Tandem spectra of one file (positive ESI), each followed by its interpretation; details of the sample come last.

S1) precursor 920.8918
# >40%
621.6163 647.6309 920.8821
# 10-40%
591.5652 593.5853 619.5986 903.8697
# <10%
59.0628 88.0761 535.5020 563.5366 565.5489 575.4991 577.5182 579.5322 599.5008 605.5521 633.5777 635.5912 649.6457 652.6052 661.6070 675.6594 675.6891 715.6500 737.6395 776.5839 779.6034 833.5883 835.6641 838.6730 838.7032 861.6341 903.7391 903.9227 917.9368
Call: Precursor loses NH3 to 903.8697. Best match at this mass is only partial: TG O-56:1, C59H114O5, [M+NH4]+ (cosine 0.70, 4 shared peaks). Eluted at 11.8 min.

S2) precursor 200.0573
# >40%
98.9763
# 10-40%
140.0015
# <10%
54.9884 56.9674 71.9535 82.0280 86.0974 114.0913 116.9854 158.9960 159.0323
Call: Probably not a sample metabolite as such: calcium adduct ion, CaC7H14NO3+. (p = 0.58). Eluted at 14.0 min.

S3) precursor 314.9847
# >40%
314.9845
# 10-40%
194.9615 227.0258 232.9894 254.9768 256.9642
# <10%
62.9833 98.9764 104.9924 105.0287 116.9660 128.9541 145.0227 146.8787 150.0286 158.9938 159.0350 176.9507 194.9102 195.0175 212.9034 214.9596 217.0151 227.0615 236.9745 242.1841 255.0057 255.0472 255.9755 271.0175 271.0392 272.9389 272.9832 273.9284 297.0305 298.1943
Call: Likely inorganic or metal-containing ion. (p = 0.80). Eluted at 17.8 min.

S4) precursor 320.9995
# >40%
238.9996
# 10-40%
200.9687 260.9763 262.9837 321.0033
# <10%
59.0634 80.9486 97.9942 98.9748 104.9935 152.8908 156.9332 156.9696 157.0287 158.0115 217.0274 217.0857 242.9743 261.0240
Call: Unassigned. Eluted at 17.7 min.

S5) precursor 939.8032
# >40%
939.8066 [precursor]
# <10%
59.0627 745.6261 854.7125 854.7393 [C58H96NO3+ (loss of CH11NO3)] 857.7490 [C57H97N2O3+ (loss of C2H10O3)] 879.5281 879.7286 881.6619 881.7039 881.7574 [C57H101O6+ (loss of C2H6N2)]
Call: Best ion formula, uncertain: C59H107N2O6+. Another ion of the same compound would help confirm this. (p = 0.71). Eluted at 13.4 min.

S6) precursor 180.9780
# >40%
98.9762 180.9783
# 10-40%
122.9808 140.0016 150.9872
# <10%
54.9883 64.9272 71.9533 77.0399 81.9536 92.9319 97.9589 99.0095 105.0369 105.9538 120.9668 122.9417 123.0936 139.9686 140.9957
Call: Likely inorganic or metal-containing ion. (p = 0.80). Eluted at 17.8 min.

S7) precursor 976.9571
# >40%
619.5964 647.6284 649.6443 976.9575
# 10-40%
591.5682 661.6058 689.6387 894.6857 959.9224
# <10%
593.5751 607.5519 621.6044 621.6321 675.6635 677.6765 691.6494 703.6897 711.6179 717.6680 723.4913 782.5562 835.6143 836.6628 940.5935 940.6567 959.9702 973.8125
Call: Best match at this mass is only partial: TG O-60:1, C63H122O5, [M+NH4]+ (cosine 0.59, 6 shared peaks). Eluted at 12.5 min.

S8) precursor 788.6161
# >40%
788.6100 [precursor]
# 10-40%
184.0732 [C5H15NO4P+] 603.5320 [C39H71O4+]
Call: Probably PC 36:1, C44H86NO8P, as [M+H]+. This scan alone may not settle the call. (p = 0.73). Eluted at 16.5 min.

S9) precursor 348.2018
# >40%
113.0595 [C6H9O2+] 348.1989 [precursor]
# 10-40%
294.9025 313.2679 331.1771 [C16H27O7+ (loss of NH3)]
# <10%
57.0733 69.0347 [C4H5O+] 71.0875 98.9835 109.1076 121.0583 185.1338 [C14H17+] 195.0293 211.0820 216.9498 216.9608 217.0443 219.0157 239.2419 252.9991 256.9587 263.0187 276.8891 276.9090 288.0835 288.0907 295.2310 295.9225 313.2038 313.2313 330.9996 331.1925 331.2115 331.2477 331.2798 331.3048
Call: [M+NH4]+ of C16H26O7; best candidate, uncertain: Tetraethylene glycol dimethacrylate, C=C(C)C(=O)OCCOCCOCCOCCOC(=O)C(=C)C. (p = 0.70). Eluted at 18.3 min.
Chance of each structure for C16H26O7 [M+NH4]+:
Tetraethylene glycol dimethacrylate, C=C(C)C(=O)OCCOCCOCCOCCOC(=O)C(=C)C 70%
none of these 30%

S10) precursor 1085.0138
# >40%
1085.0149 [precursor]
# 10-40%
575.5004 785.7332 [C52H97O4+] 813.7652 [C54H101O4+]
# <10%
547.4683 589.5156 603.5300 787.7504 [C52H99O4+] 799.7485 [C53H99O4+] 811.7510 [C54H99O4+] 1067.9858 1081.5093
Call: Best ion formula, uncertain: C70H134NO6+. Eluted at 12.6 min.

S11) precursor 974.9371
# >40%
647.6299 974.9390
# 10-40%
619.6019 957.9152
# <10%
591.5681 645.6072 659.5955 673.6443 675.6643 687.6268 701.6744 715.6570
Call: Precursor loses NH3 to 957.9152. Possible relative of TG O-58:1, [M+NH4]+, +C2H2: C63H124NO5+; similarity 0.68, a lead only. Eluted at 12.1 min.

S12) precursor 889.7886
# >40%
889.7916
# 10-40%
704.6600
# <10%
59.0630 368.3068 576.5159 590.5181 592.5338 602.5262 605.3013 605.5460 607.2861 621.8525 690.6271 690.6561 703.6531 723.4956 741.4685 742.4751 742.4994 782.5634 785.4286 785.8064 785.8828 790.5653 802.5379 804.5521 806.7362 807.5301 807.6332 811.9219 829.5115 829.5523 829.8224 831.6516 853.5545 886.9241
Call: Best ion formula, uncertain: C55H105N2O6+. Another ion of the same compound would help confirm this. Eluted at 15.9 min.

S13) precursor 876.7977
# >40%
577.5170 [C37H69O4+] 876.7969 [precursor]
# 10-40%
603.5320 [C39H71O4+] 691.6477
# <10%
265.2515 575.5048 576.5100 578.5212 579.5292 602.5200 604.5403 605.5394 605.5704 689.6445 [C45H85O4+] 690.6473 818.6580 859.7767
Call: Best ion formula, uncertain: C55H106NO6+. The call may need more than this one scan. (p = 0.69). Eluted at 17.1 min.

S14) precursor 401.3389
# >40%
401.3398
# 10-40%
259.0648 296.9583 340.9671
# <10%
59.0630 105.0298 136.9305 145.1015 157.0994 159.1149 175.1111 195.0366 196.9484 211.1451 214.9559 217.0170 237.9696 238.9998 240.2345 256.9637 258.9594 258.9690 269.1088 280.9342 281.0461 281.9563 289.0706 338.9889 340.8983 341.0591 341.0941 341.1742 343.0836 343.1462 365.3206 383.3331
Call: Best ion formula, uncertain: C27H45O2+. Eluted at 17.2 min.

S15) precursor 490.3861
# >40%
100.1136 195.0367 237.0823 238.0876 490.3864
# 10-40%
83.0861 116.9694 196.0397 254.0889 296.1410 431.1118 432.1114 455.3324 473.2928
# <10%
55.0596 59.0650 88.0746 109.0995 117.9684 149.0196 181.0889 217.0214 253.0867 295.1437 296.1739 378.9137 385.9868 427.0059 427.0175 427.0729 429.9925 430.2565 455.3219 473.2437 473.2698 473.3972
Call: Small ions: 100.1136 C6H14N+, 83.0861 C6H11+. Eluted at 15.8 min.

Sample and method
Organism or sample type: Mus musculus
Run details: strain: BL6 (C57BL/6J); material: sciatic nerve; time: 36 weeks of age; treatment: control diet; method: QTOF positive mode; genotype: wild type
Data set: Metabolomics Workbench ST000780 - GNPS - High fat diet and sciatic nerves functions
MassIVE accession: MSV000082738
